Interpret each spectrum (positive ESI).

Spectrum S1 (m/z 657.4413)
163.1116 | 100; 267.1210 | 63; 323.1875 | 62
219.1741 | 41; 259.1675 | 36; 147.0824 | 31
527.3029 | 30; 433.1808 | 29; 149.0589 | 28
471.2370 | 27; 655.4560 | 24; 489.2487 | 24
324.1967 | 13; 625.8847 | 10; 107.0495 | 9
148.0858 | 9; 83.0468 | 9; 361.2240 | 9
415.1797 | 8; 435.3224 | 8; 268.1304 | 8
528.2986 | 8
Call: Small ions: 163.1116 C11H15O+, 107.0495 C7H7O+. Formula: undetermined. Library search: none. RT = 6.9 min

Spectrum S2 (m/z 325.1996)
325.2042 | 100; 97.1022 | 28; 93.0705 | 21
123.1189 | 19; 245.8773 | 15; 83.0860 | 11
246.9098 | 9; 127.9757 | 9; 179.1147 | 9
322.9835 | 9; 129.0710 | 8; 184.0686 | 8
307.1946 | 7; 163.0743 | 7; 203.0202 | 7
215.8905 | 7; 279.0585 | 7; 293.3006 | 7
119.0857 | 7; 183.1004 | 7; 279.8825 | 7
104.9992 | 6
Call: Small ions: 119.0857 C9H11+, 83.0860 C6H11+. Formula: undetermined. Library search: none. RT = 6.9 min

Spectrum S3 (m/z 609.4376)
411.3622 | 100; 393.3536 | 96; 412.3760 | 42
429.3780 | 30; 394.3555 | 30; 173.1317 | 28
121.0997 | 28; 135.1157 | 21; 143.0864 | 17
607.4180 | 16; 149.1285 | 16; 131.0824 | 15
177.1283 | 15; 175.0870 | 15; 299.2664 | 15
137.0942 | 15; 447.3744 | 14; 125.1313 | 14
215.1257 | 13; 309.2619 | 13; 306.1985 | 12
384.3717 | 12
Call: Tentative composition C35H61O8+. A better scan would help confirm this. RT = 6.9 min

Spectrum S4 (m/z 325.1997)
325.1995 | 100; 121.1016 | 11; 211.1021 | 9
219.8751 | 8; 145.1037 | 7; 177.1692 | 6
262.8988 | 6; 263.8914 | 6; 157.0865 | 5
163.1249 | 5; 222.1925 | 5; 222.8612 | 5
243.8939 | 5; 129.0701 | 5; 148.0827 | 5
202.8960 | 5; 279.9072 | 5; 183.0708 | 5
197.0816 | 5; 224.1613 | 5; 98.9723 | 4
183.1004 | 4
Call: Small ions: 129.0701 C10H9+, 121.1016 C9H13+. Formula: undetermined. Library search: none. RT = 6.9 min

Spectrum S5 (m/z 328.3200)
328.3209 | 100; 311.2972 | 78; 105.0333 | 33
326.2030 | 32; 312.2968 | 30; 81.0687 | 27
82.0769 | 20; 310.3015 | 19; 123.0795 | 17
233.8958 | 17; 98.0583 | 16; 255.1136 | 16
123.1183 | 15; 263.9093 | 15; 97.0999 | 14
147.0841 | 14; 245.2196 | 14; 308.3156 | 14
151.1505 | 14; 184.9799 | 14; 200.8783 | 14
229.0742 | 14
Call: Tentative composition C20H42NO2+. A better scan would help confirm this. RT = 6.9 min

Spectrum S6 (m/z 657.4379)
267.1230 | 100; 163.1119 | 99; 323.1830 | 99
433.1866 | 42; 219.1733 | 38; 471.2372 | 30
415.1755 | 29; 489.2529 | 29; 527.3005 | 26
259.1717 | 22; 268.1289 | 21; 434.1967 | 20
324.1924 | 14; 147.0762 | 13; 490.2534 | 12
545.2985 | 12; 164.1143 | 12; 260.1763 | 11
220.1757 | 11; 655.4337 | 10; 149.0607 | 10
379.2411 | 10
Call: Tentatively CC(C)(C)c1cc(CCC(=O)OCC(CO)(CO)COC(=O)CCc2cc(C(C)(C)C)c(O)c(C(C)(C)C)c2)cc(C(C)(C)C)c1O (C39H60O8, [M+H]+). RT = 6.9 min.
Ranked candidates for C39H60O8 [M+H]+: 0.61 CC(C)(C)c1cc(CCC(=O)OCC(CO)(CO)COC(=O)CCc2cc(C(C)(C)C)c(O)c(C(C)(C)C)c2)cc(C(C)(C)C)c1O | 0.07 CC(C)(C)c1cc(CCC(=O)OCC(C)(COC(=O)CCc2cc(C(C)(C)C)c(O)c(C(C)(C)C)c2)C(O)O)cc(C(C)(C)C)c1O | 0.32 not listed
Peak formulas, by exact mass: 527.3005 = C31H43O7+ | 471.2372 = C27H35O7+ | 433.1866 = C23H29O8+ | 415.1755 = C23H27O7+ | 324.1924 = C18H28O5+• | 267.1230 = C14H19O5+ | 260.1763 = C17H24O2+• | 219.1733 = C15H23O+ | 163.1119 = C11H15O+

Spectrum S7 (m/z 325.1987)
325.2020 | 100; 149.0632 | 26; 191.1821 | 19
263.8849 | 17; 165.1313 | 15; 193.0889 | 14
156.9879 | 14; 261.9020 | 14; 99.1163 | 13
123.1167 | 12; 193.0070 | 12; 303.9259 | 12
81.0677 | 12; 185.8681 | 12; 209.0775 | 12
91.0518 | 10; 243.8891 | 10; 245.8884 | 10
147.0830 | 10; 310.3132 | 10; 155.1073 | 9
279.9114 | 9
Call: Small ions: 123.1167 C9H15+, 99.1163 C7H15+. Formula: undetermined. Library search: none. RT = 6.9 min

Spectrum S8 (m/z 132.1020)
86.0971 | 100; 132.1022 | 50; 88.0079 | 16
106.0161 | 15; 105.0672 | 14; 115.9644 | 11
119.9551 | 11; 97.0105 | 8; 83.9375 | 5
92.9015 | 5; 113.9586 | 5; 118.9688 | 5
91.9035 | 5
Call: Ion C6H14NO2+, likely [M+H]+ of C6H13NO2; structure open. Class: Carboxylic acids and derivatives. A better scan would help confirm this. RT = 6.9 min.
Ranked candidates for C6H13NO2 [M+H]+: 0.47 Leucine, CC(C)CC(N)C(=O)O | 0.06 Isoleucine, CCC(C)C(N)C(=O)O | 0.47 not listed
Peak formulas, by exact mass: 132.1022 = C6H14NO2+ precursor | 86.0971 = C5H12N+ (CH2O2 lost)

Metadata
Species: Homo sapiens
MS platform: maXis
Preparation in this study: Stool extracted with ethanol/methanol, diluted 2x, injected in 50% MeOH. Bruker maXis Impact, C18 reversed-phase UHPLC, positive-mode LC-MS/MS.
Run details: treatment: antibiotic use within <1 month; extract: 90% EtOH; material: stool; clinical group: vaginal birth
Study: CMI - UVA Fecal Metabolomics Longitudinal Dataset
Tags: CMI, GNPS, Fecal, Metabolomics
